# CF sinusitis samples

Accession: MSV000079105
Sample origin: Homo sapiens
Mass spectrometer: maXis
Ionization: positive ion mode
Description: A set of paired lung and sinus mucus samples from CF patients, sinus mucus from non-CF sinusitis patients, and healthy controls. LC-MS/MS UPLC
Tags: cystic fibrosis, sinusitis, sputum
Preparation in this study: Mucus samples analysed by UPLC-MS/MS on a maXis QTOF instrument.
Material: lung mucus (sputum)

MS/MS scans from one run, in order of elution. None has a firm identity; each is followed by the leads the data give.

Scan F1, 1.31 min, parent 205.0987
peak 118.0660 100 = C8H8N+
peak 143.0732 35 = C10H9N+•
peak 146.0614 30 = C9H8NO+
peak 115.0548 29 = C9H7+
peak 144.0794 27
peak 142.0660 25 = C10H8N+
peak 132.0826 25
peak 130.0674 21
peak 117.0600 14
peak 91.0531 10
peak 170.0604 9 = C11H8NO+
peak 131.0708 8
peak 138.9552 7
peak 97.9941 7
Interpretation: Likely formula C11H12N2O2 ([M+H]+, ion C11H13N2O2+). This scan alone may not settle the call.
Chance of each structure for C11H12N2O2 [M+H]+: Tryptophan, NC(Cc1c[nH]c2ccccc12)C(=O)O, p=30%; not listed, p=70%

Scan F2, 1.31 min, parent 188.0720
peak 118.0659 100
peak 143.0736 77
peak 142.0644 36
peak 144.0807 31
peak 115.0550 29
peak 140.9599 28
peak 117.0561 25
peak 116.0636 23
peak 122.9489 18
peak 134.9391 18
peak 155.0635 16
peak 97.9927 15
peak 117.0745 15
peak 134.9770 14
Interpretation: Ion formula C11H10NO2+; adduct and structure open.

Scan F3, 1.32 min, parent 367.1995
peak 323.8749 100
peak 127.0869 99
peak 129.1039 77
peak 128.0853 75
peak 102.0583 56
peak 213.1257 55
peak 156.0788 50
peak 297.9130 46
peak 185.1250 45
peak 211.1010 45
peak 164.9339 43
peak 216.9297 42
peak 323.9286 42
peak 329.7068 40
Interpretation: Tentative composition C17H27N4O5+. The call may need more than this one scan. Much of the strong signal is not assigned to this ion.

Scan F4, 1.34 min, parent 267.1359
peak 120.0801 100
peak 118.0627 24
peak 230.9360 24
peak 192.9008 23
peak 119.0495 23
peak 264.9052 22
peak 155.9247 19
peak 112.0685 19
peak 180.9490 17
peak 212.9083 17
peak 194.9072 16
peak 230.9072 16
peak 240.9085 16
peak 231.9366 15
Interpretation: Tentative composition C13H19N2O4+. This scan alone may not settle the call. Much of the strong signal is not assigned to this ion.

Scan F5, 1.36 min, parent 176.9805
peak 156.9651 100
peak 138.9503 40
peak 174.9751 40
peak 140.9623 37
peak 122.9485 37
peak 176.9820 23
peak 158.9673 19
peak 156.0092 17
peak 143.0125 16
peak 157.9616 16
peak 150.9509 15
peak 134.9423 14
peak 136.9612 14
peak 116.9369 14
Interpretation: Likely inorganic or metal-containing ion.

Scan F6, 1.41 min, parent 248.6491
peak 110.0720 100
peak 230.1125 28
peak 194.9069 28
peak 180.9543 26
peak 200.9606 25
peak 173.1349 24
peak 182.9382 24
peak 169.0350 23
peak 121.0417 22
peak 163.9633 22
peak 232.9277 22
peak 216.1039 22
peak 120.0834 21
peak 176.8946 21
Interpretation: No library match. Formula: undetermined.

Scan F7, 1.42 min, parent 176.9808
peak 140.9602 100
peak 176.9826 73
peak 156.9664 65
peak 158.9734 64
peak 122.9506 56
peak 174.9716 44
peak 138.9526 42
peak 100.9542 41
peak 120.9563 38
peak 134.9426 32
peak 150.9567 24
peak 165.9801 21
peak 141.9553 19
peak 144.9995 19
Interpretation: Likely inorganic or metal-containing ion.

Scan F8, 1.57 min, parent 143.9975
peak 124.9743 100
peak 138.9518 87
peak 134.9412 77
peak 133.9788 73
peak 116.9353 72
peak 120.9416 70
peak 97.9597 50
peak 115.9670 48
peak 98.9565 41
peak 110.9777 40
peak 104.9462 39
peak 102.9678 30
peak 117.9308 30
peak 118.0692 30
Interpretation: Likely inorganic or metal-containing ion.

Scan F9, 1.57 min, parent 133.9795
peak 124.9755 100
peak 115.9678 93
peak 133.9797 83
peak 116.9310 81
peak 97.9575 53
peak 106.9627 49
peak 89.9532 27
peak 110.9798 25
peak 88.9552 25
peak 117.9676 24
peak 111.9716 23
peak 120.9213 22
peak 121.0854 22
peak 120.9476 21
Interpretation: Likely inorganic or metal-containing ion.

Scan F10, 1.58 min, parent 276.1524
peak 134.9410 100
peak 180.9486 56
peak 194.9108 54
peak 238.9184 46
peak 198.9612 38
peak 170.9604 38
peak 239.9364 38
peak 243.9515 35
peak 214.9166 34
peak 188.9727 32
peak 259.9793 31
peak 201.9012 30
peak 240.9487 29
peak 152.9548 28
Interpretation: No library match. Formula: undetermined.

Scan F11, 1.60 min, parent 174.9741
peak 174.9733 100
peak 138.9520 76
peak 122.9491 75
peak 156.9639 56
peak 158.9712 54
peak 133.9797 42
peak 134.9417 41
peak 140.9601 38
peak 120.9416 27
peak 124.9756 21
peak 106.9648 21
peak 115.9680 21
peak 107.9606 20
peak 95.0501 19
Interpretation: Tentative composition C2H7O5S2+. Much of the strong signal is not assigned to this ion.

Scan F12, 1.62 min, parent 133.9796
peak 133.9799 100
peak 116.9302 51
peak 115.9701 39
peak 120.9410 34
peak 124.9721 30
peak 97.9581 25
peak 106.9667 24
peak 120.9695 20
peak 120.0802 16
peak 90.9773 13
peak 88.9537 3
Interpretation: Likely inorganic or metal-containing ion.

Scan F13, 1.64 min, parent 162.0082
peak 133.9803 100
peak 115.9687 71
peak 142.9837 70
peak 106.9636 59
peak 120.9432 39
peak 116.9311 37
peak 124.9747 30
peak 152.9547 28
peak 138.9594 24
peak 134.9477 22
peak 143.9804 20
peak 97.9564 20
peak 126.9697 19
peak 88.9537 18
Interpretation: Likely inorganic or metal-containing ion.

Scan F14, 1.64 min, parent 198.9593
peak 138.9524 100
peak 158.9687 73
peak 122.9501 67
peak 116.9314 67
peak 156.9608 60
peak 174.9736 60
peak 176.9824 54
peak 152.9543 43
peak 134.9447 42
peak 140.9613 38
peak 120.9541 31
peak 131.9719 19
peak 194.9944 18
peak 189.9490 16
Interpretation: Likely inorganic or metal-containing ion.

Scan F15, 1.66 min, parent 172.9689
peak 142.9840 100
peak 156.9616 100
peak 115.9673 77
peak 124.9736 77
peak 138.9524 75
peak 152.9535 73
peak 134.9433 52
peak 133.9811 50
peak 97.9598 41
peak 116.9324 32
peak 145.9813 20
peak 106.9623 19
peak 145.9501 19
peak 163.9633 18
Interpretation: Likely inorganic or metal-containing ion.

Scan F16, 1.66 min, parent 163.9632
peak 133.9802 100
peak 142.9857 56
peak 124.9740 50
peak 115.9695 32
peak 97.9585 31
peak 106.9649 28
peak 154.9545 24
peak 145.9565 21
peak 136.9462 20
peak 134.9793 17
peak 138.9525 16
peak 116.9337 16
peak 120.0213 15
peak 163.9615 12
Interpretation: Likely inorganic or metal-containing ion.

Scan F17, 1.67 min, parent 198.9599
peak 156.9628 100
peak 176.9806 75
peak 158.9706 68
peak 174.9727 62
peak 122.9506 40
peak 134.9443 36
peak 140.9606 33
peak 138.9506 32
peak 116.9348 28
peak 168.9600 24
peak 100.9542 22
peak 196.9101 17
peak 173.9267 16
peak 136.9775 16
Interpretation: Likely inorganic or metal-containing ion.

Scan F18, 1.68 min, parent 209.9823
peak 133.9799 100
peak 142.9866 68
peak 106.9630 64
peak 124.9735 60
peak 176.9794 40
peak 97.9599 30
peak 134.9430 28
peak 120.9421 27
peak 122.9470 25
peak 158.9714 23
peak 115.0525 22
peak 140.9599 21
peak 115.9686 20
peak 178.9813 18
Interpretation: Likely inorganic or metal-containing ion.

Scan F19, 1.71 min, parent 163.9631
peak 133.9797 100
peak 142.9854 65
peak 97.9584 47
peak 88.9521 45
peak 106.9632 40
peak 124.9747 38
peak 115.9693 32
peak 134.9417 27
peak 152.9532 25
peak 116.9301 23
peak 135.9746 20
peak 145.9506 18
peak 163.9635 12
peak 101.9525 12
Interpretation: Likely inorganic or metal-containing ion.

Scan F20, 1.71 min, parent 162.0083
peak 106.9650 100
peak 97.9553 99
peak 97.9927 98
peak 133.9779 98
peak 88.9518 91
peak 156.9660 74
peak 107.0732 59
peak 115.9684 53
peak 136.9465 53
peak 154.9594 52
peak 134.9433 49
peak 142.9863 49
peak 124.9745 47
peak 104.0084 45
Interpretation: Likely inorganic or metal-containing ion.

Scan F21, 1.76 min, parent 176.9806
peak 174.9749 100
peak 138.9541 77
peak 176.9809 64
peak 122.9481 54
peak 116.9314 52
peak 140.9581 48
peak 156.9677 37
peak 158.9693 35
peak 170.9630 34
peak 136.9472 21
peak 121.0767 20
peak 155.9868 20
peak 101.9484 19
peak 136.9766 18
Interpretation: Likely inorganic or metal-containing ion.

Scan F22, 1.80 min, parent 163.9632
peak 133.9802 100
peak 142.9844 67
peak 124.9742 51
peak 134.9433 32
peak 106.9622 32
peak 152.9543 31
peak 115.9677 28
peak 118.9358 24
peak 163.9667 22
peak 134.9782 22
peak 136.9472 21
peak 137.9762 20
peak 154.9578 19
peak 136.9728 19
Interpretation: Likely inorganic or metal-containing ion.

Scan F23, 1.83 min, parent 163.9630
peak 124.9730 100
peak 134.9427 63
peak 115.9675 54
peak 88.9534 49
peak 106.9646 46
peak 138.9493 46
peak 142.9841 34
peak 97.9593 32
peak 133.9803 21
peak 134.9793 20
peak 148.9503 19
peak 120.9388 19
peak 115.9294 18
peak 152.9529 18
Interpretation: Likely inorganic or metal-containing ion.

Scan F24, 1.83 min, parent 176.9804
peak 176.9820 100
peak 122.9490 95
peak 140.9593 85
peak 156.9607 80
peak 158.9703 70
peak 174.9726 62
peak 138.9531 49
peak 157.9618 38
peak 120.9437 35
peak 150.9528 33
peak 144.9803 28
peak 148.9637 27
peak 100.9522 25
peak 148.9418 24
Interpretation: Likely inorganic or metal-containing ion.

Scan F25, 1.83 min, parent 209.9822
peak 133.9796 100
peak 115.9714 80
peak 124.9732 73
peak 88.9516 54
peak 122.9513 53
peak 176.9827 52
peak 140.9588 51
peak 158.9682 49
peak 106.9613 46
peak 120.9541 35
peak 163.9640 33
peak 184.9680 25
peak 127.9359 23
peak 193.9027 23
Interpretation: Likely inorganic or metal-containing ion.

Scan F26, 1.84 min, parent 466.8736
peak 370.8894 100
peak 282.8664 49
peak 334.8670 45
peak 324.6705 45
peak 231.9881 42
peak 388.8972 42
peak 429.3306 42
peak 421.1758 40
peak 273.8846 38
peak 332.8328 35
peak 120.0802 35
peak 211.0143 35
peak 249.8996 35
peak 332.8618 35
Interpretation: Likely inorganic or metal-containing ion.

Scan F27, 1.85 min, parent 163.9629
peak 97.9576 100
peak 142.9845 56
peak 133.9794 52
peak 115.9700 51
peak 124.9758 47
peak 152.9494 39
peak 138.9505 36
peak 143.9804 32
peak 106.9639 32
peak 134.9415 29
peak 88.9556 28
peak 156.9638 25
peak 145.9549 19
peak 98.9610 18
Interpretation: Likely inorganic or metal-containing ion.

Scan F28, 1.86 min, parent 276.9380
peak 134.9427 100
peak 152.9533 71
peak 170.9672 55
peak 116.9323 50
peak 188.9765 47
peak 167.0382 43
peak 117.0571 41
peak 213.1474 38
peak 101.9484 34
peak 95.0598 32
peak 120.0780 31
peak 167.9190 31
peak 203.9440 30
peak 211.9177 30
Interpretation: Likely inorganic or metal-containing ion.

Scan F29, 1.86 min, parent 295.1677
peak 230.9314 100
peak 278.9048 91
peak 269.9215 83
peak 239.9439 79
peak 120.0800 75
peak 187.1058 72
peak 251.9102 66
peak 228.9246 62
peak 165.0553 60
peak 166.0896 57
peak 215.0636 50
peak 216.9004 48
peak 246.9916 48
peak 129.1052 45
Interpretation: Tentative composition C15H23N2O4+. The call may need more than this one scan. Much of the strong signal is not assigned to this ion.
